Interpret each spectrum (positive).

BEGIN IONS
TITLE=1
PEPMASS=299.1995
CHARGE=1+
271.220 165
241.155 245
225.160 158
212.119 417 C15H16O+•
197.132 367 C15H17+ (C5H10O2 lost)
191.088 295
185.130 244
183.117 534 C14H15+ (C6H12O2 lost)
173.131 535
169.097 228
167.085 548 C13H11+ (C7H16O2 lost)
160.088 570 C11H12O+•
159.080 157 C11H11O+ (C9H16O lost)
157.098 274
156.095 999
155.081 191
154.080 219
149.096 617 C10H13O+ (C10H14O lost)
144.093 441 C11H12+•
124.113 227
124.083 422
123.080 170 C8H11O+ (C12H16O lost)
107.049 453 C7H7O+ (C13H20O lost)
93.069 142
91.054 950 C7H7+
79.054 664 C6H7+
69.070 631 C5H9+
57.033 259 C3H5O+
END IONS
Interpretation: Tentative composition C20H27O2+. tR 13.6 min.
Possible structures (probability): Norethynodrel, C#CC1(O)CCC2C3CCC4=C(CCC(=O)C4)C3CCC21C as [M+H]+: 30% | CCOC(=O)C(C)CCCc1ccc(C2=CCCC=C2)cc1 as [M+H]+: 5% | 15-deoxy-PGJ2, CCCCCC=CC=C1C(=O)C=CC1CC=CCCCC(=O)O as [M+H-H2O]+: 3% | something else: 62%

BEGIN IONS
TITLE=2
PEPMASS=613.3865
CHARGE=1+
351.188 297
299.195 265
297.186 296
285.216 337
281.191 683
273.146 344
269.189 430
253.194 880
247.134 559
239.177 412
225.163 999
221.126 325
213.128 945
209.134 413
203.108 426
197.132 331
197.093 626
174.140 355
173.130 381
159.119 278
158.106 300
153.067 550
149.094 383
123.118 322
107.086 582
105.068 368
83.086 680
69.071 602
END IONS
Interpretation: Low-mass fragments fit 107.086 C8H11+, 83.086 C6H11+. Formula: undetermined. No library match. tR 13.6 min.

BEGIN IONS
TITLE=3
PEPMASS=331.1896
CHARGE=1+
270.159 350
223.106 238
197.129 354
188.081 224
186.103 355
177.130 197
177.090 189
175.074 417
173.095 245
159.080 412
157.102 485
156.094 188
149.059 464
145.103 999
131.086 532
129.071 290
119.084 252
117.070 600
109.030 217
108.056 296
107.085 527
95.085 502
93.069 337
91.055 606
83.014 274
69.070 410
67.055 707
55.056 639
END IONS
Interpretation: Ion formula C20H27O4+; adduct and structure open. tR 13.6 min.

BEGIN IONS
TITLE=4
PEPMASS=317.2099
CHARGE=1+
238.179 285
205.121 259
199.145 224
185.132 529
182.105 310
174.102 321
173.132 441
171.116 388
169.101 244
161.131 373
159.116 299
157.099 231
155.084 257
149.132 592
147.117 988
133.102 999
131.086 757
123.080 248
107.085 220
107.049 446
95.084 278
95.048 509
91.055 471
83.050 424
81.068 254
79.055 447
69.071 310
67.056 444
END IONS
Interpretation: Ion formula C20H29O3+; adduct and structure open. tR 13.6 min.

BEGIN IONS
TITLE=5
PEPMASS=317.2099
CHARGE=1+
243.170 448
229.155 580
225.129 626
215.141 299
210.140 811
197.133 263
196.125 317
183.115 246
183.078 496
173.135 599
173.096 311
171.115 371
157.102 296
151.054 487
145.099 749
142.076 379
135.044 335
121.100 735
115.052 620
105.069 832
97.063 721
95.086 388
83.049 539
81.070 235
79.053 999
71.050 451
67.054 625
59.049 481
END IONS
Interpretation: Ion C20H29O3+, likely [M+H]+ of C20H28O3; structure open. tR 13.6 min.

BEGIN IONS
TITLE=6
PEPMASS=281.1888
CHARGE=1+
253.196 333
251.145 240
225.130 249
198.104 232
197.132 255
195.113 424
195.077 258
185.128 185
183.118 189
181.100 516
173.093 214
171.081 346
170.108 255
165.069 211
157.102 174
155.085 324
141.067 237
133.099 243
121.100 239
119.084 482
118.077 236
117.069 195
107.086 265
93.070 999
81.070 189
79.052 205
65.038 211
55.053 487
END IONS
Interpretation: Tentative composition C20H25O+. tR 13.6 min.

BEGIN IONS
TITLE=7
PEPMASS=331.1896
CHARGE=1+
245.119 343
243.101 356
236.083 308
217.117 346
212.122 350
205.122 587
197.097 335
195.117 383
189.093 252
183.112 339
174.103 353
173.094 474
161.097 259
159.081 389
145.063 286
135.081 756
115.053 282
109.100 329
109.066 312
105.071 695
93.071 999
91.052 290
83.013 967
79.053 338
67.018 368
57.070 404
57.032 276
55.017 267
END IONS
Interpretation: Tentative composition C20H27O4+. tR 13.6 min.

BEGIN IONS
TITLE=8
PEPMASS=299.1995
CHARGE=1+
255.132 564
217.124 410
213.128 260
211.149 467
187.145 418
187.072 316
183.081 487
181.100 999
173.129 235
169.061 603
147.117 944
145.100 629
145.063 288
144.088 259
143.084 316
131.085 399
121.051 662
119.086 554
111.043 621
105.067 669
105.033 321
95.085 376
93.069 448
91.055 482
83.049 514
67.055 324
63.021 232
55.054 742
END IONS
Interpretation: Tentative composition C20H27O2+. tR 13.6 min.

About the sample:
Species: Sandwithia guyanensis
Acquired on: 6520 Quadrupole Time-of-Flight LC/MS
Preparation in this study: Bark extract fractionated chromatographically; fractions analysed by LC-MS/MS in positive mode on an Agilent 6520 QTOF.
Sample: material: bark; fraction: F9
Project: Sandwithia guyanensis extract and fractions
